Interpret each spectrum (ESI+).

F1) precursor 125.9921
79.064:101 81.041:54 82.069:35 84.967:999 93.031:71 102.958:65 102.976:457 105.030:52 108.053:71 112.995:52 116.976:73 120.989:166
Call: Likely inorganic or metal-containing ion. Confidence 0.80. Observed at 170 s.

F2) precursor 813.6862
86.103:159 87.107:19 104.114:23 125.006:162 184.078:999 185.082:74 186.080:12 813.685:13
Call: C47H94N2O6P+; most likely C47H93N2O6P as [M+H]+. No structure assigned. Confidence 0.93. Observed at 234 s.
Peak assignments: 813.685: C47H94N2O6P+ (precursor); 184.078: C12H10NO+

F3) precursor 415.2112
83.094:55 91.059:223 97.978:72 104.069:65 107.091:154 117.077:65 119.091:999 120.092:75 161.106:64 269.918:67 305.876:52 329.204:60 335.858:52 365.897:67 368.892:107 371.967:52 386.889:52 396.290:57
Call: Ion formula probably C24H31O6+. A better scan would help confirm this. Observed at 199 s.

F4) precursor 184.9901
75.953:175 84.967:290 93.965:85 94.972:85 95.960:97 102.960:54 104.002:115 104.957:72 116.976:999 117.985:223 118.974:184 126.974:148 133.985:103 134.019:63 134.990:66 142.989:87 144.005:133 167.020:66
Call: Likely inorganic or metal-containing ion. Confidence 0.80. Observed at 246 s.

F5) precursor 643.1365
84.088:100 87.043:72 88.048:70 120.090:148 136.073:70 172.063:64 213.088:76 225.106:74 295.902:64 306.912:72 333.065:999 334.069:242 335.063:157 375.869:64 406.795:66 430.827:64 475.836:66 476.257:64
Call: [2M+Na]+ of C12H14N4O4S, probably Sulfadimethoxine, COc1cc(NS(=O)(=O)c2ccc(N)cc2)nc(OC)n1. This ion alone may not settle the call. Confidence 0.73. Observed at 164 s.

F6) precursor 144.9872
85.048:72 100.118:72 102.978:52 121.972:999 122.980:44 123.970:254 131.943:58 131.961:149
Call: Likely inorganic or metal-containing ion. A better scan would help confirm this. Confidence 0.51. Observed at 285 s.

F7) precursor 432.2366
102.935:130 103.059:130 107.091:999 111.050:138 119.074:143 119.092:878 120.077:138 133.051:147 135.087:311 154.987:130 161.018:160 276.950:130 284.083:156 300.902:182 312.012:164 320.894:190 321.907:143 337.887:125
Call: Ion formula probably C24H34NO6+. A better scan would help confirm this. Much of the strong signal is not assigned to this ion. Observed at 198 s.

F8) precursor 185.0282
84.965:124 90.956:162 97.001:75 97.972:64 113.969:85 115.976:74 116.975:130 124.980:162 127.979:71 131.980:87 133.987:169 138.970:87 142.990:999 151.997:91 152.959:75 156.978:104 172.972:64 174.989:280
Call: Likely inorganic or metal-containing ion. Confidence 0.80. Observed at 134 s.

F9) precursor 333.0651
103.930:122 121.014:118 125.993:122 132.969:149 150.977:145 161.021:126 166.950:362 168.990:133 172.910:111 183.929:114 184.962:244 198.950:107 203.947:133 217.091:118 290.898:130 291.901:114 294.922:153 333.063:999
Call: Ion formula C12H14N4NaO4S+; adduct and structure open. This ion alone may not settle the call. Observed at 162 s.

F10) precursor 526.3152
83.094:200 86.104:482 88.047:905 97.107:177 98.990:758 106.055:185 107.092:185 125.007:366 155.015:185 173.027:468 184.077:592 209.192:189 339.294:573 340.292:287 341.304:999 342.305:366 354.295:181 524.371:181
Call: Tentatively the lipid LPS 18:0 (C24H48NO9P, [M+H]+). Observed at 224 s.

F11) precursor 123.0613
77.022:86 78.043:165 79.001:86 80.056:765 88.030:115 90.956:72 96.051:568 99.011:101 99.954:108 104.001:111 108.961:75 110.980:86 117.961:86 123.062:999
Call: Neutral losses: HCN to 96.051, HNCO to 80.056. Observed at 155 s.

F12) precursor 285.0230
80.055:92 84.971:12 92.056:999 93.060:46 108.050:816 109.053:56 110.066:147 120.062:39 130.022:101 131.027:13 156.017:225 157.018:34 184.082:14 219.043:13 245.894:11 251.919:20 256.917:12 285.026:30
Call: Ion formula probably C10H10ClN4O2S+. A better scan would help confirm this. Much of the strong signal is not assigned to this ion. Observed at 156 s.

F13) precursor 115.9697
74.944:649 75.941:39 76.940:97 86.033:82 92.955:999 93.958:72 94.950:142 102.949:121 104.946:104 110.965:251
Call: Likely inorganic or metal-containing ion. Confidence 0.80. Observed at 227 s.

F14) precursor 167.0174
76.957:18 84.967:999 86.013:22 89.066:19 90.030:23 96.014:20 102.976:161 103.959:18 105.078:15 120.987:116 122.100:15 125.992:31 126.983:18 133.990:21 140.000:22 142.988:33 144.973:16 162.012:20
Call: Likely inorganic or metal-containing ion. Confidence 0.80. Observed at 194 s.

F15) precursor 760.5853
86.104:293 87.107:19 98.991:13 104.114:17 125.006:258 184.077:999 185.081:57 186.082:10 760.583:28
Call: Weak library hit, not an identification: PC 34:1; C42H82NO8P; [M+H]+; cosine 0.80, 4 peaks. Observed at 258 s.

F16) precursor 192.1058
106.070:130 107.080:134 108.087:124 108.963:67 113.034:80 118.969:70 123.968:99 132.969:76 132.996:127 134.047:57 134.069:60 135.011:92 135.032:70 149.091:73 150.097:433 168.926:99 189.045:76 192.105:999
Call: Unknown. Observed at 151 s.

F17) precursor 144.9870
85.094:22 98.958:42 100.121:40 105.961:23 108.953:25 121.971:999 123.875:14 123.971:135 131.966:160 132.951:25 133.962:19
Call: Likely inorganic or metal-containing ion. Confidence 0.80. Observed at 343 s.

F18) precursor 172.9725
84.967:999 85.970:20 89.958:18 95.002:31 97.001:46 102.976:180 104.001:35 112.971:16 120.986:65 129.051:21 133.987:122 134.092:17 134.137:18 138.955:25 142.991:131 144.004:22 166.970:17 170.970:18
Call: Likely inorganic or metal-containing ion. Confidence 0.80. Observed at 120 s.

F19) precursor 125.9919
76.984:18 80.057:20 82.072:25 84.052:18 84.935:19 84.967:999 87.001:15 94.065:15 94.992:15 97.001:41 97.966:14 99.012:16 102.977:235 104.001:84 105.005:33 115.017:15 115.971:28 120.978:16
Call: Likely inorganic or metal-containing ion. Confidence 0.80. Observed at 114 s.

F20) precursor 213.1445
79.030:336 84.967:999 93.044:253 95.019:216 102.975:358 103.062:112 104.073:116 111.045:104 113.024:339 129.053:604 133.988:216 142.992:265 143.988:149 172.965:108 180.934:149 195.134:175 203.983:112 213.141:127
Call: Neutral losses: H2O to 195.134. Observed at 158 s.

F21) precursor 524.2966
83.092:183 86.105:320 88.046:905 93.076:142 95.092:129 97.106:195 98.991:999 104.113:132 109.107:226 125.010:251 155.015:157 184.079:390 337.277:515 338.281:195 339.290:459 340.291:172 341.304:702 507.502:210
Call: Ion formula probably C24H47NO9P+. A better scan would help confirm this. Much of the strong signal is not assigned to this ion. Observed at 222 s.

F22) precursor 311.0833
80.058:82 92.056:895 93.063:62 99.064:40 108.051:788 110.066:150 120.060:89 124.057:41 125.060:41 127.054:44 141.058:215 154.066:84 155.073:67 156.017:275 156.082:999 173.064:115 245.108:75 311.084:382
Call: [M+H]+ of C12H14N4O4S, probably Sulfadimethoxine, COc1cc(NS(=O)(=O)c2ccc(N)cc2)nc(OC)n1. Observed at 165 s.

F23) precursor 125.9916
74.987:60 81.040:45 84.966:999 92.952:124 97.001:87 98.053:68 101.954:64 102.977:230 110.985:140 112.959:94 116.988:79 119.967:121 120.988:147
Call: Likely inorganic or metal-containing ion. A better scan would help confirm this. Confidence 0.76. Observed at 218 s.

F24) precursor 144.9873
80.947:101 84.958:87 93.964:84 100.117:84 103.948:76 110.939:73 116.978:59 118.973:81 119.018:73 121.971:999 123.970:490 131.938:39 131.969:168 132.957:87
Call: Likely inorganic or metal-containing ion. Confidence 0.80. Observed at 261 s.

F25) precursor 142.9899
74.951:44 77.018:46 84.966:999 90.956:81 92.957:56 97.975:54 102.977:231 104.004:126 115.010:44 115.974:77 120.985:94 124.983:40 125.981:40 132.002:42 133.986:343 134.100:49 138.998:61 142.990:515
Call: Likely inorganic or metal-containing ion. Confidence 0.80. Observed at 126 s.

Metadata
Mass spectrometer: impact
Method: LC-MS C18 positive ESI, maXis Impact
Run type: blank
Accession: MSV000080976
